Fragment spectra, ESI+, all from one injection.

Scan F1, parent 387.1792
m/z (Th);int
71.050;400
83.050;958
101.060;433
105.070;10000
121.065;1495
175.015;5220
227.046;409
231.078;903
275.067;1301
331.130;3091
Ion C22H27O6+, likely [M+H]+ of C22H26O6; structure open. (p = 0.77). Retention 1.7 min. Energy setting: 35.
Possible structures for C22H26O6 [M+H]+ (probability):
  0.51 Cc1ccc(C2OC3COC(c4ccc(C)cc4)OC3C(C(O)CO)O2)cc1
  0.05 Cc1ccc(C2OCC(C(O)C(O)C3COC(c4ccc(C)cc4)O3)O2)cc1
  0.44 other
Annotated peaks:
  71.050 = C4H7O+
  83.050 = C5H7O+
  101.060 = C5H9O2+
  105.070 = C8H9+
  121.065 = C8H9O+

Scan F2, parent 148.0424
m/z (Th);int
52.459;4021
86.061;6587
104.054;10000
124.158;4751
Ion C5H10NO2S+, likely [M+H]+ of C5H9NO2S; structure open. (p = 0.82). Retention 2.3 min. Energy setting: 35.
Annotated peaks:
  86.061 = C4H8NO+ (loss of CH2OS)
  104.054 = C4H10NS+ (loss of CO2)

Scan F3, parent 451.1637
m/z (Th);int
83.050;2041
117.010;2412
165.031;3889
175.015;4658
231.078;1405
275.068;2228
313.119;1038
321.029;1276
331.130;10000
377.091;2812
Tentative composition C19H33O8P2+. (p = 0.61). Retention 1.6 min. Energy setting: 35.
Annotated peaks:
  83.050 = C5H7O+
  165.031 = C5H10O4P+
  175.015 = C6H8O4P+
  231.078 = C10H16O4P+
  313.119 = C15H22O5P+ (loss of C4H11O3P)
  321.029 = C11H15O7P2+ (loss of C8H18O)
  377.091 = C15H23O7P2+ (loss of C4H10O)

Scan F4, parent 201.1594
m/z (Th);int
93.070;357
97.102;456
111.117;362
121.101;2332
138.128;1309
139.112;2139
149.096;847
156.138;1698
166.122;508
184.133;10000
Tentatively decanediamide, NC(=O)CCCCCCCCC(N)=O (C10H20N2O2, [M+H]+). (p = 0.63). Retention 2.4 min. Energy setting: 35.
Possible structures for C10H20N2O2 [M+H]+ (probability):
  0.63 decanediamide, NC(=O)CCCCCCCCC(N)=O
  0.03 2-methylnonanediamide, CC(CCCCCCC(N)=O)C(N)=O
  0.34 other
Annotated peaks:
  97.102 = C7H13+ (loss of C3H8N2O2)
  121.101 = C9H13+ (loss of CH8N2O2)
  138.128 = C9H16N+ (loss of CH5NO2)
  139.112 = C9H15O+ (loss of CH6N2O)
  156.138 = C9H18NO+ (loss of CH3NO)
  166.122 = C10H16NO+ (loss of H2O + NH3)
  184.133 = C10H18NO2+ (loss of NH3)

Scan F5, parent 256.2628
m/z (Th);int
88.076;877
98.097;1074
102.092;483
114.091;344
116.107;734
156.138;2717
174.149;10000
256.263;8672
Ion formula C16H34NO+; adduct and structure open. The spectrum may be mixed. Retention 2.0 min. Energy setting: 35.

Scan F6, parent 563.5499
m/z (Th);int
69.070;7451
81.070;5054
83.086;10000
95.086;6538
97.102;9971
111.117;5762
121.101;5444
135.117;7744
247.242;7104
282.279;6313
Ion formula C36H71N2O2+; adduct and structure open. This scan alone may not settle the call. (p = 0.98). Retention 1.9 min. Energy setting: 35.
Annotated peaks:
  69.070 = C5H9+
  81.070 = C6H9+
  83.086 = C6H11+
  95.086 = C7H11+
  97.102 = C7H13+
  111.117 = C8H15+
  121.101 = C9H13+
  135.117 = C10H15+
  247.242 = C18H31+
  282.279 = C18H36NO+

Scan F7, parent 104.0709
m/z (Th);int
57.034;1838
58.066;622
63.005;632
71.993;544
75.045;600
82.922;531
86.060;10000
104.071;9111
Tentatively 3-aminoisobutanoic acid, CC(CN)C(=O)O or a related isomer (C4H9NO2, [M+H]+). (p = 0.69). Retention 1.7 min. Energy setting: 35.
Possible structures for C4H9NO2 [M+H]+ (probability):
  0.40 3-aminoisobutanoic acid, CC(CN)C(=O)O
  0.60 other
Annotated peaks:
  57.034 = C3H5O+ (loss of CH5NO)
  58.066 = C3H8N+ (loss of CH2O2)
  75.045 = C3H7O2+ (loss of CH3N)
  86.060 = C4H8NO+ (loss of H2O)
  104.071 = precursor

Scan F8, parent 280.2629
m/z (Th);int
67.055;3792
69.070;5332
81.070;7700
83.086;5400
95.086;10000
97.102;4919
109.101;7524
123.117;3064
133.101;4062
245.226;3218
A weak lead: FA 18:2 amide, C18H33NO, [M+H]+. (p = 0.66). Retention 2.1 min. Energy setting: 35.
Annotated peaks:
  67.055 = C5H7+
  69.070 = C5H9+
  81.070 = C6H9+ (loss of C12H25NO)
  83.086 = C6H11+ (loss of C12H23NO)
  95.086 = C7H11+ (loss of C11H23NO)
  97.102 = C7H13+ (loss of C11H21NO)
  109.101 = C8H13+ (loss of C10H21NO)
  123.117 = C9H15+ (loss of C9H19NO)
  133.101 = C10H13+ (loss of C8H21NO)
  245.226 = C18H29+ (loss of H2O + NH3)

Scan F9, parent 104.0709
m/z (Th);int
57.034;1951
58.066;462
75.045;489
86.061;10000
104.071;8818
Tentatively 3-aminoisobutanoic acid, CC(CN)C(=O)O or a related isomer (C4H9NO2, [M+H]+). (p = 0.70). Retention 2.2 min. Energy setting: 35.
Possible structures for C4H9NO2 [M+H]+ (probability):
  0.40 3-aminoisobutanoic acid, CC(CN)C(=O)O
  0.60 other
Annotated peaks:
  57.034 = C3H5O+ (loss of CH5NO)
  58.066 = C3H8N+ (loss of CH2O2)
  75.045 = C3H7O2+ (loss of CH3N)
  86.061 = C4H8NO+ (loss of H2O)
  104.071 = precursor

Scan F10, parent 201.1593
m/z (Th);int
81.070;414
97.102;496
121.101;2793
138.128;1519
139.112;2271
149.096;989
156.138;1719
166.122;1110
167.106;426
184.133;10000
Tentatively decanediamide, NC(=O)CCCCCCCCC(N)=O (C10H20N2O2, [M+H]+). (p = 0.63). Retention 2.0 min. Energy setting: 35.
Possible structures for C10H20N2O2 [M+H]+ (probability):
  0.63 decanediamide, NC(=O)CCCCCCCCC(N)=O
  0.03 2-methylnonanediamide, CC(CCCCCCC(N)=O)C(N)=O
  0.34 other
Annotated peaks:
  81.070 = C6H9+ (loss of C4H12N2O2)
  97.102 = C7H13+ (loss of C3H8N2O2)
  121.101 = C9H13+ (loss of CH8N2O2)
  138.128 = C9H16N+ (loss of CH5NO2)
  139.112 = C9H15O+ (loss of CH6N2O)
  156.138 = C9H18NO+ (loss of CH3NO)
  166.122 = C10H16NO+ (loss of H2O + NH3)
  184.133 = C10H18NO2+ (loss of NH3)

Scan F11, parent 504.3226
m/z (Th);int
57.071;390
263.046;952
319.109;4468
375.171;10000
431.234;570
Tentatively CC(C)(C)c1cc2c(c(C(C)(C)C)c1)OP(=O)(O)Oc1c(cc(C(C)(C)C)cc1C(C)(C)C)C2 (C29H43O4P, [M+NH4]+). (p = 0.62). Retention 1.7 min. Energy setting: 35.
Possible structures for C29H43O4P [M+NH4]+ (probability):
  0.62 CC(C)(C)c1cc2c(c(C(C)(C)C)c1)OP(=O)(O)Oc1c(cc(C(C)(C)C)cc1C(C)(C)C)C2
  0.38 other
Annotated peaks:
  263.046 = C13H12O4P+
  319.109 = C17H20O4P+ (loss of C12H27N)
  375.171 = C21H28O4P+ (loss of C8H19N)
  431.234 = C25H36O4P+ (loss of C4H11N)

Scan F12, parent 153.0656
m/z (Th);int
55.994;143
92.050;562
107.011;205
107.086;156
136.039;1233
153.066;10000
[M+H]+ of C7H8N2O2, probably N1-Methyl-4-pyridone-3-carboxamide, Cn1ccc(=O)c(C(N)=O)c1. (p = 0.86). Retention 2.5 min. Energy setting: 35.
Possible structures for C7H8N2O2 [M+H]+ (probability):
  0.86 N1-Methyl-4-pyridone-3-carboxamide, Cn1ccc(=O)c(C(N)=O)c1
  0.04 6-methyl-4-oxo-3H-pyridine-3-carboxamide, CC1=CC(=O)C(C(N)=O)C=N1
  0.10 other
Annotated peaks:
  92.050 = C6H6N+ (loss of CH3NO2)
  136.039 = C7H6NO2+ (loss of NH3)
  153.066 = precursor

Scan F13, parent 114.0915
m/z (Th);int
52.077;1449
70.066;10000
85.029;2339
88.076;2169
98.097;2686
Tentative composition C6H12NO+. (p = 0.54). Retention 2.2 min. Energy setting: 35.
Possible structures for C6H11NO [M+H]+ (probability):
  0.26 2,4,5-trimethyl-2,5-dihydro-1,3-oxazole, CC1=NC(C)OC1C
  0.74 other
Annotated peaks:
  70.066 = C4H8N+ (loss of C2H4O)
  88.076 = C4H10NO+ (loss of C2H2)

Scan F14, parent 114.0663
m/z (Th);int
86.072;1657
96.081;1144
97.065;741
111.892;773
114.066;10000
Tentative composition C4H8N3O+. The spectrum may be mixed. Retention 2.0 min. Energy setting: 35.

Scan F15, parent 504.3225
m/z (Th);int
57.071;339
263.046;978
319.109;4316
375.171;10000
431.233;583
Tentatively CC(C)(C)c1cc2c(c(C(C)(C)C)c1)OP(=O)(O)Oc1c(cc(C(C)(C)C)cc1C(C)(C)C)C2 (C29H43O4P, [M+NH4]+). (p = 0.62). Retention 2.1 min. Energy setting: 35.
Possible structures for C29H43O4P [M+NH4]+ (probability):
  0.62 CC(C)(C)c1cc2c(c(C(C)(C)C)c1)OP(=O)(O)Oc1c(cc(C(C)(C)C)cc1C(C)(C)C)C2
  0.38 other
Annotated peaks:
  263.046 = C13H12O4P+
  319.109 = C17H20O4P+ (loss of C12H27N)
  375.171 = C21H28O4P+ (loss of C8H19N)
  431.233 = C25H36O4P+ (loss of C4H11N)

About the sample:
Organism: Mus musculus
Mass spectrometer: Thermo Q Exactive Orbitrap
Treatment: 13C-glucose infusion of dam for 3 hours
Material: fetal brain
Genotype: wild type dam
Time: embryonic day 15
Health: normal pregnancy (euglycemic)
This injection: chromatography: HILIC; SeQuant ZIC-HILIC (150 x 2.1mm,5um)
Data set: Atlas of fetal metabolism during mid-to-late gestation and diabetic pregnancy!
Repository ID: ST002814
